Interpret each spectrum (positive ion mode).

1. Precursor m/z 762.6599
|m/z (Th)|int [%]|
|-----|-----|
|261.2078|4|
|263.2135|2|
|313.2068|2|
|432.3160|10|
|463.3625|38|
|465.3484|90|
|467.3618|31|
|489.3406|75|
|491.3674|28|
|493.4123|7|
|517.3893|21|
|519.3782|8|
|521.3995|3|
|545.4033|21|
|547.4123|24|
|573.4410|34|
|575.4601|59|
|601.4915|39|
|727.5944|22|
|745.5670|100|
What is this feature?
Ion formula C47H88NO6+; adduct and structure open. A better scan would help confirm this. Some main peaks are unassigned, so the spectrum may be mixed. Retention 25.5 min.

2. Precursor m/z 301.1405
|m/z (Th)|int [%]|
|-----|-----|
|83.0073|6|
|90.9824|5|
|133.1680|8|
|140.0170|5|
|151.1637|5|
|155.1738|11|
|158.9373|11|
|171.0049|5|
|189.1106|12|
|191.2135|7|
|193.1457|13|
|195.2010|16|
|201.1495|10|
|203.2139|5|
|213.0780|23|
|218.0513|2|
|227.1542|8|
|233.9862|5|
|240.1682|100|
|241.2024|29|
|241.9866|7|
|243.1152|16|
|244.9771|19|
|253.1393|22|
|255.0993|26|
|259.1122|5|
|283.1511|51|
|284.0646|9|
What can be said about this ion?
Tentative composition C16H22NaO4+. A better scan would help confirm this. Some main peaks are unassigned, so the spectrum may be mixed. Retention 25.5 min.

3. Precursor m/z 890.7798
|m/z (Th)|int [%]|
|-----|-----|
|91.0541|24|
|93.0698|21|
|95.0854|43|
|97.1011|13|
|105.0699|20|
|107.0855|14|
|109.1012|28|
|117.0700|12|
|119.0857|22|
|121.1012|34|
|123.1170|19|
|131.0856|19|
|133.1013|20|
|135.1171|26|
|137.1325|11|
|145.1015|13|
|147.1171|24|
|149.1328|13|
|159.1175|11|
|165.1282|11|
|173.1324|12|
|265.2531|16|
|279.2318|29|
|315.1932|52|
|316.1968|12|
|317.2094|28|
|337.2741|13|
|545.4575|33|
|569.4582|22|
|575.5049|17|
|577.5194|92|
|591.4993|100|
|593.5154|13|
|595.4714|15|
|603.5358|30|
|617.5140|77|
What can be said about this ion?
Tentative composition C55H104NO7+. Retention 25.9 min.
Peak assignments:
  617.5140 C39H69O5+
  603.5358 C39H71O4+
  593.5154 C37H69O5+
  591.4993 C37H67O5+
  577.5194 C37H69O4+
  575.5049 C37H67O4+
  545.4575 C35H61O4+
  337.2741 C21H37O3+
  279.2318 C18H31O2+
  265.2531 C18H33O+
  173.1324 C13H17+
  165.1282 C11H17O+
  159.1175 C12H15+
  149.1328 C11H17+
  147.1171 C11H15+
  145.1015 C11H13+
  137.1325 C10H17+
  135.1171 C10H15+
  133.1013 C10H13+
  131.0856 C10H11+
  123.1170 C9H15+
  121.1012 C9H13+
  119.0857 C9H11+
  117.0700 C9H9+
  109.1012 C8H13+
  107.0855 C8H11+
  105.0699 C8H9+
  97.1011 C7H13+
  95.0854 C7H11+
  93.0698 C7H9+
  91.0541 C7H7+

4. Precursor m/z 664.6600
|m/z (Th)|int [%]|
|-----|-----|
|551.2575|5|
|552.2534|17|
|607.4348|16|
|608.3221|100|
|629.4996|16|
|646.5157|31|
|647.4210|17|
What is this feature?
Tentative composition C43H86NO3+. A better scan would help confirm this. Some main peaks are unassigned, so the spectrum may be mixed. Retention 25.6 min.

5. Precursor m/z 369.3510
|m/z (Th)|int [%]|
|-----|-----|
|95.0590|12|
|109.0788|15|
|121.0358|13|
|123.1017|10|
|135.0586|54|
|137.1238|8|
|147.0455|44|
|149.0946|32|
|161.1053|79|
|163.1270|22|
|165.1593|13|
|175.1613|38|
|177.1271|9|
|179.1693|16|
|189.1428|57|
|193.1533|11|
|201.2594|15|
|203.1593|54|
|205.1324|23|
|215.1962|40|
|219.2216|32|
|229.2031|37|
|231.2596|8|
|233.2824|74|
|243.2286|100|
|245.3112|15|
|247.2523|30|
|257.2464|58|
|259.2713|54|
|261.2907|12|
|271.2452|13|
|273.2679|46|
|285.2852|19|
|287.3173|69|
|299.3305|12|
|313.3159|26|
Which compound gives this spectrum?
Ion formula C27H45+; adduct and structure open. A better scan would help confirm this. Some main peaks are unassigned, so the spectrum may be mixed. Retention 25.7 min.

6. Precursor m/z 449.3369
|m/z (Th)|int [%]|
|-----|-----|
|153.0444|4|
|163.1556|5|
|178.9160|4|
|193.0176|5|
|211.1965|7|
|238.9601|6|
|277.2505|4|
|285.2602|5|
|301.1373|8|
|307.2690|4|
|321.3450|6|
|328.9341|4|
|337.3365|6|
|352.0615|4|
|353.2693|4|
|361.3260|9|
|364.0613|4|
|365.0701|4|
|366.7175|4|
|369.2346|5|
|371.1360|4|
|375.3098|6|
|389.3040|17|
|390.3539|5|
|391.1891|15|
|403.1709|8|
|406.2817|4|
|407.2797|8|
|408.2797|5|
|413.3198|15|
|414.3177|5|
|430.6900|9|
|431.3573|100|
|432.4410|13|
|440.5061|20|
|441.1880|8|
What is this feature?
Tentative composition C26H45N2O4+. A better scan would help confirm this. Some main peaks are unassigned, so the spectrum may be mixed. Retention 25.8 min.

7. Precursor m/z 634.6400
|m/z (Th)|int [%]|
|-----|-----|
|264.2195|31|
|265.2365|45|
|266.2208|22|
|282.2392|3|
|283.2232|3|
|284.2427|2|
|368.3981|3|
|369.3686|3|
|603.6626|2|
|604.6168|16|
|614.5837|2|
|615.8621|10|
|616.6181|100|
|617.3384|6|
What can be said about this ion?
Likely the lipid Cer 42:1;O2 (C42H83NO3, [M+H-H2O]+). The selected precursor is its M+2 isotope peak. Retention 25.4 min.

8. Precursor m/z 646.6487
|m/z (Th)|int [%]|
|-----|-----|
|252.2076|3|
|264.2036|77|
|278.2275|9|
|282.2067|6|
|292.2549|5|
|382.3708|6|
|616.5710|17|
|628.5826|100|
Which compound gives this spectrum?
Ion formula C43H84NO2+; adduct and structure open. A better scan would help confirm this. Some main peaks are unassigned, so the spectrum may be mixed. Retention 25.7 min.

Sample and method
Acquired on: LTQ Velos ETD
Run type: pooled QC
Method: LC-MS/MS lipidomics positive mode
Title: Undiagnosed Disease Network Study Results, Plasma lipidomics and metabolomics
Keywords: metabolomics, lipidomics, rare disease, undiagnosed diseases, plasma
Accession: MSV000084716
